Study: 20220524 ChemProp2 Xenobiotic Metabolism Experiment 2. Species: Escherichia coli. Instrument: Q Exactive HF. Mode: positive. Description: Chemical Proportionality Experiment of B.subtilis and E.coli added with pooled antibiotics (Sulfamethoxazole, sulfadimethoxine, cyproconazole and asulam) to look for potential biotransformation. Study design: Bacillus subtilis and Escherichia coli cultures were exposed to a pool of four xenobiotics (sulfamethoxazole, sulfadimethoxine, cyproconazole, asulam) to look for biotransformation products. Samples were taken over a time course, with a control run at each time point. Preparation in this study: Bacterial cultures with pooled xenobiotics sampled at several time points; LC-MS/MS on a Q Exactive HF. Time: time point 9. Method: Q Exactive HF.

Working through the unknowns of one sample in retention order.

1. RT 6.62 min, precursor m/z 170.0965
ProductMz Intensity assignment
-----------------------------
57.045    1
81.982    1
92.050    14        C6H6N+ loss of C6H6
93.058    13        C6H7N+•
106.087   1
114.128   4
116.037   1
124.969   1
170.096   100       C12H12N+ (precursor)
Which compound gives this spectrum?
Ion formula probably C12H12N+. This spectrum alone may not be enough to confirm it.

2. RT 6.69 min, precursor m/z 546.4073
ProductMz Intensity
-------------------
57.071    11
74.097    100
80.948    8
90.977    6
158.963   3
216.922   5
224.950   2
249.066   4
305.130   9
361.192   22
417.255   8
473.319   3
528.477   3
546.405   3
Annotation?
Fragments with one fitting formula: 74.097 C4H12N+. Ranked ion formulas (unconfirmed): C33H57NO3P+ (score 0.10, explains 48%).

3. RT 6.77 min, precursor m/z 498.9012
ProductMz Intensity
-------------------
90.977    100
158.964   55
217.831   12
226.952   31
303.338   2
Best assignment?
Likely salt cluster ion: C7H3O10F6Na6+.

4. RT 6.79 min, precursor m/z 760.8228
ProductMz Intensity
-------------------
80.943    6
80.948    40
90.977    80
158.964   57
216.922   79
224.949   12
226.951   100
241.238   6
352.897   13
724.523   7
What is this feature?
Likely salt cluster ion: C10H10O20ClNa12+.

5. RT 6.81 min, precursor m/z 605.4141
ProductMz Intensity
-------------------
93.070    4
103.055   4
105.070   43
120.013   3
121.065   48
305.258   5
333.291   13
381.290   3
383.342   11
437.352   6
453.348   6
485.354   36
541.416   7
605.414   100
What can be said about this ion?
Fragments with one fitting formula: 121.065 C8H9O+, 105.070 C8H9+, 103.055 C8H7+, 93.070 C7H9+.

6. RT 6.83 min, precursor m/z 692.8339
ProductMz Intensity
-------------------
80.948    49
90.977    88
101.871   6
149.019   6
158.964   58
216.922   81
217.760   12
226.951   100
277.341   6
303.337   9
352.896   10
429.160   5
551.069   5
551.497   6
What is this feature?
Reads as inorganic or metal-containing ion.

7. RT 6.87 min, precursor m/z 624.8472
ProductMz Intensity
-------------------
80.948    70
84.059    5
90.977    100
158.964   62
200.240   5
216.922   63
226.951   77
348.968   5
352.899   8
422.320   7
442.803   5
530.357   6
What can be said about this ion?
Reads as inorganic or metal-containing ion.

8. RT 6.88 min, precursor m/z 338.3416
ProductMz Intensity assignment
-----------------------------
55.055    43        C4H7+
57.071    83        C4H9+
69.070    100       C5H9+
71.086    51        C5H11+
81.070    47        C6H9+
83.086    95        C6H11+
95.086    46        C7H11+
97.065    29        C6H9O+
97.102    80        C7H13+
100.076   28        C5H10NO+
109.101   31        C8H13+
111.117   34        C8H15+
121.101   30        C9H13+
338.342   29        C22H44NO+ (precursor)
What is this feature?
Ion C22H44NO+, likely [M+H]+ of C22H43NO; structure open.

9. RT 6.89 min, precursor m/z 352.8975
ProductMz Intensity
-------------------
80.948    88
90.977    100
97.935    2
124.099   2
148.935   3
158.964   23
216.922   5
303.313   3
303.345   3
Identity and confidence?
Reads as inorganic or metal-containing ion.

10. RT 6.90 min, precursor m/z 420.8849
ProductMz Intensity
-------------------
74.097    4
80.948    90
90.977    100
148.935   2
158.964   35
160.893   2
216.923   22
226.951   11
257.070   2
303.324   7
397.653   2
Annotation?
Reads as inorganic or metal-containing ion.

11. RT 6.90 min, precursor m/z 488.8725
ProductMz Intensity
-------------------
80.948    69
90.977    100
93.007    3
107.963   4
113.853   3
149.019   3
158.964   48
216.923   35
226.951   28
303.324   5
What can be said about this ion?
Reads as inorganic or metal-containing ion.

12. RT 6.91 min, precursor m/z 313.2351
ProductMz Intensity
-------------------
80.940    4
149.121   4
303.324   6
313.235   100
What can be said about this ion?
Composition C16H34NaO4+; not identified further. This ion alone may not settle the call.

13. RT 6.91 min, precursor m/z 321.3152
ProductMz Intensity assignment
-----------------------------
55.055    48        C4H7+
57.071    37        C4H9+
67.055    36        C5H7+
69.070    100       C5H9+
71.086    25        C5H11+
81.070    70        C6H9+
83.086    89        C6H11+
95.086    75        C7H11+
97.102    77        C7H13+
109.101   41        C8H13+
111.117   29        C8H15+
121.101   27        C9H13+
184.889   29
321.315   51        C22H41O+ (precursor)
What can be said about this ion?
Ion C22H41O+, likely [M+H-H2O]+ of C22H42O2; structure open.

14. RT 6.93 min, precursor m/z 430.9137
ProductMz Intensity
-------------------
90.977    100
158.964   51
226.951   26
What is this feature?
Likely salt cluster ion: C6H6O12Na7+.

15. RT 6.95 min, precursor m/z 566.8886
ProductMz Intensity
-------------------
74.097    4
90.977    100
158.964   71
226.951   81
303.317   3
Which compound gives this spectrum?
Reads as inorganic or metal-containing ion.

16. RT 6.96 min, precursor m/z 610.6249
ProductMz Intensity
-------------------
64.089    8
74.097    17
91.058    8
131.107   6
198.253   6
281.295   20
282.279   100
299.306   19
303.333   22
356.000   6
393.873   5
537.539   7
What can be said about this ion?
Fragments with one fitting formula: 131.107 C7H15O2+. Ranked ion formulas (unconfirmed): C38H80N3O2+ (score 0.34, explains 46%).

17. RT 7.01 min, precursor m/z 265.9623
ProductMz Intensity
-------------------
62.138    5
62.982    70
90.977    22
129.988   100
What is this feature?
Reads as inorganic or metal-containing ion.

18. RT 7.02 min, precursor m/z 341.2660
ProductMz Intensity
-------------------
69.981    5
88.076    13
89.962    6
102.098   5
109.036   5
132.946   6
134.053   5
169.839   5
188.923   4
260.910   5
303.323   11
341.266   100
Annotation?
Composition C18H38NaO4+; not identified further. This ion alone may not settle the call.

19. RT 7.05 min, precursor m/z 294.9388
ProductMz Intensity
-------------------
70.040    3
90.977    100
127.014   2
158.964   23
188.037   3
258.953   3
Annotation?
Reads as inorganic or metal-containing ion.

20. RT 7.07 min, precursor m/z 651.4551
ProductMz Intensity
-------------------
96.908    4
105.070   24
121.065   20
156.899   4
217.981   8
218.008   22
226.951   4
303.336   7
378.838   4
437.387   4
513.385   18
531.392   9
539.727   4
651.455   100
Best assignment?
Fragments with one fitting formula: 121.065 C8H9O+, 105.070 C8H9+.

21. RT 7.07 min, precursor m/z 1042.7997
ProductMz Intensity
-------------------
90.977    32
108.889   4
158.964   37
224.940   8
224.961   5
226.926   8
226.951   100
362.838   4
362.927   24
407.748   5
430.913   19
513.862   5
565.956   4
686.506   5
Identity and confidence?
Likely salt cluster ion: C15H11O26F6Na14+.

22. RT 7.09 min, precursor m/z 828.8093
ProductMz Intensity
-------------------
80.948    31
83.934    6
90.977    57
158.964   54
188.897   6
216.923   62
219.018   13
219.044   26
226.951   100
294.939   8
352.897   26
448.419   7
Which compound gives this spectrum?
Likely salt cluster ion: C11H11O22ClNa13+.

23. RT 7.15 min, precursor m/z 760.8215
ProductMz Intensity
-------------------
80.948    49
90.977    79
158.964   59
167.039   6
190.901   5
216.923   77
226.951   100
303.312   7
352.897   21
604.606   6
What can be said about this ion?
Likely salt cluster ion: C10H10O20ClNa12+.

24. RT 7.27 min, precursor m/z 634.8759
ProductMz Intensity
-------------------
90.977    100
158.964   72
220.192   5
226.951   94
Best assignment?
Reads as inorganic or metal-containing ion.

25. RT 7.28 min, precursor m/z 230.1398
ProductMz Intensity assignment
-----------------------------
60.940    3
104.899   3
148.087   19        C8H10N3+ loss of C4H6N2
159.799   4
230.140   100       C12H16N5+ (precursor)
Identity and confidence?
Ion C12H16N5+, likely [M+H]+ of C12H15N5; structure open.

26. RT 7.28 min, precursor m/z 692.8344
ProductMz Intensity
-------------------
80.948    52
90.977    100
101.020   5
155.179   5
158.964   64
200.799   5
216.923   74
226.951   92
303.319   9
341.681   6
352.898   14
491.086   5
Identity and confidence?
Reads as inorganic or metal-containing ion.

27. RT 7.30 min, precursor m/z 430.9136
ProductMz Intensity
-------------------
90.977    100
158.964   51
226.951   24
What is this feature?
Likely salt cluster ion: C6H6O12Na7+.

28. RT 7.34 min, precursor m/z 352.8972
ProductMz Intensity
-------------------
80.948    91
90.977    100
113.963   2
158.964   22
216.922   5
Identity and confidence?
Reads as inorganic or metal-containing ion.

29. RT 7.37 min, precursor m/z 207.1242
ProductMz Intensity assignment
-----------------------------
50.946    4
80.948    31
83.061    26        C4H7N2+
84.045    8         C4H6NO+
124.087   29        C6H10N3+ loss of C4H5NO
127.014   5
141.021   4
148.087   43        C8H10N3+ loss of C2H5NO
165.113   100       C8H13N4+ loss of C2H2O
166.097   26        C8H12N3O+ loss of C2H3N
207.124   25        C10H15N4O+ (precursor)
What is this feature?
Ion C10H15N4O+, likely [M+H]+ of C10H14N4O; structure open.
